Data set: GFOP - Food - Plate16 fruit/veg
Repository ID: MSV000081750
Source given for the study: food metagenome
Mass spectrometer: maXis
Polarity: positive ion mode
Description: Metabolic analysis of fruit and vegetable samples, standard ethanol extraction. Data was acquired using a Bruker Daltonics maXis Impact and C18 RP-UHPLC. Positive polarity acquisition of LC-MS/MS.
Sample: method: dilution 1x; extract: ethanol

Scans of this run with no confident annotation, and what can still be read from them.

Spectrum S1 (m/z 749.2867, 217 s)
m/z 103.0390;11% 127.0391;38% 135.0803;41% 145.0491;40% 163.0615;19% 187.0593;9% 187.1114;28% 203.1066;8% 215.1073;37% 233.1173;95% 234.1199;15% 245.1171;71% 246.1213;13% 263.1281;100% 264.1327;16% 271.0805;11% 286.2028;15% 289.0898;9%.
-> Ion C33H49O19+, likely [M+H]+ of C33H48O19; structure open.
Peaks: m/z 271.0805 C12H15O7+ | m/z 263.1281 C15H19O4+ | m/z 245.1171 C15H17O3+ | m/z 233.1173 C14H17O3+ | m/z 215.1073 C14H15O2+ | m/z 203.1066 C13H15O2+ | m/z 187.1114 C13H15O+ | m/z 187.0593 C8H11O5+ | m/z 145.0491 C6H9O4+ | m/z 135.0803 C9H11O+ | m/z 127.0391 C6H7O3+ | m/z 103.0390 C4H7O3+

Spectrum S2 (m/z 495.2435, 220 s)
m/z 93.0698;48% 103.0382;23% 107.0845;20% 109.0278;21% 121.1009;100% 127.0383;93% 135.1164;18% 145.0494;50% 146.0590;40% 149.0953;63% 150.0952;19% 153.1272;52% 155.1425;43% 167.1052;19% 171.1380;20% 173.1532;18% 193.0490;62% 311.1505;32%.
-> Tentative composition C22H39O12+.
Peaks: m/z 193.0490 C10H9O4+ | m/z 173.1532 C10H21O2+ | m/z 171.1380 C10H19O2+ | m/z 155.1425 C10H19O+ | m/z 153.1272 C10H17O+ | m/z 149.0953 C10H13O+ | m/z 145.0494 C6H9O4+ | m/z 135.1164 C10H15+ | m/z 127.0383 C6H7O3+ | m/z 121.1009 C9H13+ | m/z 109.0278 C6H5O2+ | m/z 107.0845 C8H11+ | m/z 103.0382 C4H7O3+ | m/z 93.0698 C7H9+

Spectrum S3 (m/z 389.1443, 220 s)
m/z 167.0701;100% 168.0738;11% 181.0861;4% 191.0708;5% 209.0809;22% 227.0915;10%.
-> Ion C17H25O10+, likely [M+H]+ of C17H24O10; structure open.
Peaks: m/z 227.0915 C11H15O5+ | m/z 209.0809 C11H13O4+ | m/z 191.0708 C11H11O3+ | m/z 167.0701 C9H11O3+

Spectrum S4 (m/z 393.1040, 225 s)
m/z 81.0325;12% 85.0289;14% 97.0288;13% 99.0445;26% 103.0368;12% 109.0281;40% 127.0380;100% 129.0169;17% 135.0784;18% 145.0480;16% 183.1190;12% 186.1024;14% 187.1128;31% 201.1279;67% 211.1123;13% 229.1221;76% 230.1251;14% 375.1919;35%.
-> Tentative composition C15H21O12+. A better scan would help confirm this.
Peaks: m/z 127.0380 C6H7O3+ | m/z 109.0281 C6H5O2+ | m/z 99.0445 C5H7O2+ | m/z 97.0288 C5H5O2+ | m/z 85.0289 C4H5O2+ | m/z 81.0325 C5H5O+

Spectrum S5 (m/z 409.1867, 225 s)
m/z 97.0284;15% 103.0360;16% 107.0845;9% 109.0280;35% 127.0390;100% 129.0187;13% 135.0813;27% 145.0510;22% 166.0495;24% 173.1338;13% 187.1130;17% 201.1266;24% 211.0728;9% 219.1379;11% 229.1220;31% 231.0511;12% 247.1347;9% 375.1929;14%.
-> Tentative composition C21H29O8+.
Peaks: m/z 229.1220 C15H17O2+ | m/z 219.1379 C14H19O2+ | m/z 201.1266 C14H17O+ | m/z 129.0187 C5H5O4+ | m/z 127.0390 C6H7O3+ | m/z 109.0280 C6H5O2+ | m/z 107.0845 C8H11+ | m/z 97.0284 C5H5O2+

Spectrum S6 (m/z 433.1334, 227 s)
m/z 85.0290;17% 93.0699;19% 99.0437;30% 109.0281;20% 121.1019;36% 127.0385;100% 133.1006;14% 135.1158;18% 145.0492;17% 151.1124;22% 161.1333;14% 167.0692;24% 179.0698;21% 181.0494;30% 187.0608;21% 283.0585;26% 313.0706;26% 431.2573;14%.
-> Tentative composition C18H25O12+. This ion alone may not settle the call.
Peaks: m/z 313.0706 C17H13O6+ | m/z 187.0608 C8H11O5+ | m/z 181.0494 C9H9O4+ | m/z 179.0698 C10H11O3+ | m/z 167.0692 C9H11O3+ | m/z 161.1333 C12H17+ | m/z 151.1124 C10H15O+ | m/z 145.0492 C6H9O4+ | m/z 135.1158 C10H15+ | m/z 133.1006 C10H13+ | m/z 127.0385 C6H7O3+ | m/z 121.1019 C9H13+ | m/z 109.0281 C6H5O2+ | m/z 99.0437 C5H7O2+ | m/z 93.0699 C7H9+ | m/z 85.0290 C4H5O2+

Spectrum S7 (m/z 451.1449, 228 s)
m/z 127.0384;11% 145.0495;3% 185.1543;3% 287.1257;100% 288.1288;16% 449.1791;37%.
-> Composition C18H27O13+; not identified further. A better scan would help confirm this.

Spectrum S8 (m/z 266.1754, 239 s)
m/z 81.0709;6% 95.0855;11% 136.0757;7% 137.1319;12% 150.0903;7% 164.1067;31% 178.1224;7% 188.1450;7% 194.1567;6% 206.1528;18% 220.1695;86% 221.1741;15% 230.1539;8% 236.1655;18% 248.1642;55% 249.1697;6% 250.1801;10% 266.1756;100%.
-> Ion C15H24NO3+, likely [M+H]+ of C15H23NO3; structure open.
Peaks: m/z 266.1756 C15H24NO3+ (precursor) | m/z 248.1642 C15H22NO2+ | m/z 230.1539 C15H20NO+ | m/z 220.1695 C14H22NO+ | m/z 206.1528 C13H20NO+ | m/z 178.1224 C11H16NO+ | m/z 164.1067 C10H14NO+ | m/z 150.0903 C9H12NO+ | m/z 137.1319 C10H17+ | m/z 136.0757 C8H10NO+ | m/z 95.0855 C7H11+

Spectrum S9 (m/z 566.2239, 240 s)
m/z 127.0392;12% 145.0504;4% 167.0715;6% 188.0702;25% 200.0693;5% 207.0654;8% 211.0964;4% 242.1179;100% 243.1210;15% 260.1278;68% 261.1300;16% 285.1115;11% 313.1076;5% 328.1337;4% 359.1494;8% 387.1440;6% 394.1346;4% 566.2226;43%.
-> Tentative composition C27H36NO12+.
Peaks: m/z 566.2226 C27H36NO12+ (precursor) | m/z 387.1440 C21H23O7+ | m/z 359.1494 C20H23O6+ | m/z 313.1076 C18H17O5+ | m/z 285.1115 C17H17O4+ | m/z 260.1278 C15H18NO3+ | m/z 242.1179 C15H16NO2+ | m/z 211.0964 C11H15O4+ | m/z 207.0654 C11H11O4+ | m/z 188.0702 C11H10NO2+ | m/z 127.0392 C6H7O3+

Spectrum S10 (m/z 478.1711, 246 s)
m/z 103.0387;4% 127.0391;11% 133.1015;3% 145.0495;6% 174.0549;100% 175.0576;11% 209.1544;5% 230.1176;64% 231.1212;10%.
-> Tentative composition C24H24N5O6+. A better scan would help confirm this.
Possible structures for C24H23N5O6 [M+H]+ (probability): COc1ccc(-c2ccc(=O)n(CC(=O)N3CC4CC(C3)c3ccc([N+](=O)[O-])c(=O)n3C4)n2)cc1: 0.08 | CC1NC2N(C1=O)c1c(O)cccc1C2(O)CC1C(=O)NC(C)(O)c2nc3ccccc3c(=O)n21 (in silico): 0.04 | something else: 0.88
Peaks: m/z 230.1176 C14H16NO2+ | m/z 174.0549 C10H8NO2+ | m/z 145.0495 C6H9O4+ | m/z 127.0391 C6H7O3+

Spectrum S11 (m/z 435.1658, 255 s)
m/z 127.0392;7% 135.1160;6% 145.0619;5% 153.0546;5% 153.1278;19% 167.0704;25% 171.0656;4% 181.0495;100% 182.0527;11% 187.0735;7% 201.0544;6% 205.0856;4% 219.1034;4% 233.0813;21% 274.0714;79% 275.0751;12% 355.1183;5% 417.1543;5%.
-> Ion C22H27O9+, likely [M+H]+ of C22H26O9; structure open.
Possible structures for C22H26O9 [M+H]+ (probability): Ciwujiatone, COc1cc(C(=O)C2COC(c3cc(OC)c(O)c(OC)c3)C2CO)cc(OC)c1O: 0.43 | something else: 0.57
Peaks: m/z 417.1543 C22H25O8+ | m/z 355.1183 C20H19O6+ | m/z 233.0813 C13H13O4+ | m/z 201.0544 C12H9O3+ | m/z 181.0495 C9H9O4+ | m/z 167.0704 C9H11O3+ | m/z 153.1278 C10H17O+ | m/z 153.0546 C8H9O3+ | m/z 135.1160 C10H15+ | m/z 127.0392 C6H7O3+

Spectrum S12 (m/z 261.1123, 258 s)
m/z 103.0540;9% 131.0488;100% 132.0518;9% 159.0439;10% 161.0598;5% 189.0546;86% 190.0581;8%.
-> Tentatively Isomeranzin, COc1ccc2ccc(=O)oc2c1CC(=O)C(C)C or a related isomer (C15H16O4, [M+H]+).
Possible structures (probability): Meranzin, COc1ccc2ccc(=O)oc2c1CC(O)C(C)(C)O as [M+H-H2O]+: 0.13 | Isomeranzin, COc1ccc2ccc(=O)oc2c1CC(=O)C(C)C as [M+H]+: 0.09 | Meranzin, COc1ccc2ccc(=O)oc2c1CC1OC1(C)C as [M+H]+: 0.08 | something else: 0.70
Peaks: m/z 189.0546 C11H9O3+ | m/z 161.0598 C10H9O2+ | m/z 159.0439 C10H7O2+ | m/z 131.0488 C9H7O+ | m/z 103.0540 C8H7+

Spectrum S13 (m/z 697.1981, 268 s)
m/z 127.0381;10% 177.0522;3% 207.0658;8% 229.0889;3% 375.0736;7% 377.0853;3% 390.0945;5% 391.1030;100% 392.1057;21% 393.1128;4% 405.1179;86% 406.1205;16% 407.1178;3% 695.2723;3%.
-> Ion C31H37O18+, likely [M+H]+ of C31H36O18; structure open.
Possible structures for C31H36O18 [M+H]+ (probability): COc1cc(-c2oc3c(OC)c(O)c(OC)c(OC)c3c(=O)c2OC2OC(COC(=O)CC(C)(O)CC(=O)O)C(O)C(O)C2O)ccc1O: 0.32 | something else: 0.68
Peaks: m/z 405.1179 C20H21O9+ | m/z 391.1030 C19H19O9+ | m/z 207.0658 C11H11O4+ | m/z 127.0381 C6H7O3+

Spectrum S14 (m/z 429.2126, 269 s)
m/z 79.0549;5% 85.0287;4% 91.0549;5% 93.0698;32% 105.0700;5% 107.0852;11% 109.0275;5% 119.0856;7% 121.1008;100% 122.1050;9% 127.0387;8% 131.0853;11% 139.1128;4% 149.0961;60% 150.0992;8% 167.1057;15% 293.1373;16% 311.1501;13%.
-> Ion C21H33O9+, likely [M+H]+ of C21H32O9; structure open.
Peaks: m/z 293.1373 C16H21O5+ | m/z 167.1057 C10H15O2+ | m/z 149.0961 C10H13O+ | m/z 131.0853 C10H11+ | m/z 127.0387 C6H7O3+ | m/z 121.1008 C9H13+ | m/z 119.0856 C9H11+ | m/z 109.0275 C6H5O2+ | m/z 107.0852 C8H11+ | m/z 105.0700 C8H9+ | m/z 93.0698 C7H9+ | m/z 91.0549 C7H7+ | m/z 85.0287 C4H5O2+ | m/z 79.0549 C6H7+

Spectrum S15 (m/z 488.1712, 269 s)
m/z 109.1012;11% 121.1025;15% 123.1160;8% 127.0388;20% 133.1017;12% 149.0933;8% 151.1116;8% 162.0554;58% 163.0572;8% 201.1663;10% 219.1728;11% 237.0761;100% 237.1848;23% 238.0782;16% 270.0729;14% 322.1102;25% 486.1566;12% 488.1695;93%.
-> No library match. No confident formula. Small ions: 151.1116 C10H15O+, 133.1017 C10H13+, 127.0388 C6H7O3+, 109.1012 C8H13+.

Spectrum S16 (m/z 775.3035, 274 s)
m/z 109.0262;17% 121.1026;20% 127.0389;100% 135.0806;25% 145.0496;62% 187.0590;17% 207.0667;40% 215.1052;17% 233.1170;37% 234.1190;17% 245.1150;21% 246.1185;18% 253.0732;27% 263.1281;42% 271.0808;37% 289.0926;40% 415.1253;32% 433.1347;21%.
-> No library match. No confident formula. Small ions: 145.0496 C6H9O4+, 135.0806 C9H11O+, 127.0389 C6H7O3+.

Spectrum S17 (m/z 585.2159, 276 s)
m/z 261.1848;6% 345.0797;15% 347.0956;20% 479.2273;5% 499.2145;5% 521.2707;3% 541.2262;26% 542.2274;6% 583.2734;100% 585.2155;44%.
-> Ion C25H38NaO14+, likely [M+Na]+ of C25H38O14; structure open.

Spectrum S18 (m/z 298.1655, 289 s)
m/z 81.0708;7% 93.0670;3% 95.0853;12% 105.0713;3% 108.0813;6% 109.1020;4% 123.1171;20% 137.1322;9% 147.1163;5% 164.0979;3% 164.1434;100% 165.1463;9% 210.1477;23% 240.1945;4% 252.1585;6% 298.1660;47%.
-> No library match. Formula candidates: C15H24NO5+ 0.91. The first would be C15H23NO5 as [M+H]+. If C15H24NO5+: main product ions: 252.1585 C14H22NO3+, 210.1477 C12H20NO2+, 164.1434 C11H18N+, 147.1163 C11H15+, 137.1322 C10H17+, 123.1171 C9H15+, 108.0813 C7H10N+, 95.0853 C7H11+. Precursor loses C8H13NO5 to 95.0853.

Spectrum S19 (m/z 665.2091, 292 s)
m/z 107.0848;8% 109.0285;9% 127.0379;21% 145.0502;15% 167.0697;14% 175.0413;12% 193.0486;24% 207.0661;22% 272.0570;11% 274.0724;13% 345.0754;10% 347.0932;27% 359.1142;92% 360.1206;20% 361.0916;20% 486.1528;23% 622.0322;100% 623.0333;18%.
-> Tentative composition C31H37O16+.

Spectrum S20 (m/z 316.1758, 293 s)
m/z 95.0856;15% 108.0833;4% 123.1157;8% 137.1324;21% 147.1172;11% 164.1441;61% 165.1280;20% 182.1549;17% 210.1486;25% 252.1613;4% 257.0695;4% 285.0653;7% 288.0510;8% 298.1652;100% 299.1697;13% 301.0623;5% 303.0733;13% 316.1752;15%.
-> Tentative composition C15H26NO6+.
Peaks: m/z 316.1752 C15H26NO6+ (precursor) | m/z 298.1652 C15H24NO5+ | m/z 210.1486 C12H20NO2+ | m/z 165.1280 C11H17O+ | m/z 164.1441 C11H18N+ | m/z 147.1172 C11H15+ | m/z 137.1324 C10H17+ | m/z 95.0856 C7H11+

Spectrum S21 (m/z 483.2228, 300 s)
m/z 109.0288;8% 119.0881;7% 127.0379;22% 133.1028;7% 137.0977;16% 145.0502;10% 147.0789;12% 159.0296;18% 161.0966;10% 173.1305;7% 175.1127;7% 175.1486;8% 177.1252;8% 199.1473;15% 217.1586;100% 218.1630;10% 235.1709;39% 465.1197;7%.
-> Ion C24H35O10+, likely [M+H]+ of C24H34O10; structure open. This ion alone may not settle the call.
Peaks: m/z 217.1586 C15H21O+ | m/z 199.1473 C15H19+ | m/z 175.1486 C13H19+ | m/z 161.0966 C11H13O+ | m/z 159.0296 C6H7O5+ | m/z 145.0502 C6H9O4+ | m/z 127.0379 C6H7O3+ | m/z 109.0288 C6H5O2+

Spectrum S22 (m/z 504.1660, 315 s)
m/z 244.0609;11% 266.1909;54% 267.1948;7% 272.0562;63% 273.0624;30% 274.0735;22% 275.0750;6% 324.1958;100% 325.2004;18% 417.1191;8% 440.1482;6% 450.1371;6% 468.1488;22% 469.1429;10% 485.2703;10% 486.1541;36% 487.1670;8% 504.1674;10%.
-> Tentative composition C28H26NO8+.

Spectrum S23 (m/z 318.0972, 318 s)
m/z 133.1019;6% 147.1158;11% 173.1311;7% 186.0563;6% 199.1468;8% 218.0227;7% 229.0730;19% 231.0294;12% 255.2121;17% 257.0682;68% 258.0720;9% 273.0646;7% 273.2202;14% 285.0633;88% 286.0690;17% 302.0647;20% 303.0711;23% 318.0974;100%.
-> Ion C16H16NO6+, likely [M+H]+ of C16H15NO6; structure open.
Peaks: m/z 318.0974 C16H16NO6+ (precursor) | m/z 302.0647 C15H12NO6+ | m/z 285.0633 C15H11NO5+• | m/z 257.0682 C14H11NO4+• | m/z 231.0294 C12H7O5+ | m/z 229.0730 C13H11NO3+• | m/z 133.1019 C10H13+

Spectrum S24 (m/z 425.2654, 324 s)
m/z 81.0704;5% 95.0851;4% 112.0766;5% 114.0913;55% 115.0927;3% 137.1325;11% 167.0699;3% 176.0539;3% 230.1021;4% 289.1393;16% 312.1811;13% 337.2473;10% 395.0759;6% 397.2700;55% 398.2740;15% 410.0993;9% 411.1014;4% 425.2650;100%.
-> Tentative composition C22H37N2O6+.
Peaks: m/z 425.2650 C22H37N2O6+ (precursor) | m/z 397.2700 C21H37N2O5+ | m/z 337.2473 C19H33N2O3+ | m/z 312.1811 C16H26NO5+ | m/z 289.1393 C12H21N2O6+ | m/z 230.1021 C10H16NO5+ | m/z 167.0699 C9H11O3+ | m/z 137.1325 C10H17+ | m/z 114.0913 C6H12NO+ | m/z 112.0766 C6H10NO+ | m/z 95.0851 C7H11+ | m/z 81.0704 C6H9+

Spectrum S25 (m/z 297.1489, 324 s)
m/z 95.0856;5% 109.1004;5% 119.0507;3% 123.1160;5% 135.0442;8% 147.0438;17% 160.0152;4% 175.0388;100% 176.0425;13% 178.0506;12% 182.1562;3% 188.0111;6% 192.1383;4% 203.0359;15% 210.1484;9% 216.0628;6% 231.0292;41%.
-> Tentative composition C19H21O3+.
Peaks: m/z 175.0388 C10H7O3+ | m/z 147.0438 C9H7O2+ | m/z 135.0442 C8H7O2+ | m/z 123.1160 C9H15+ | m/z 109.1004 C8H13+ | m/z 95.0856 C7H11+
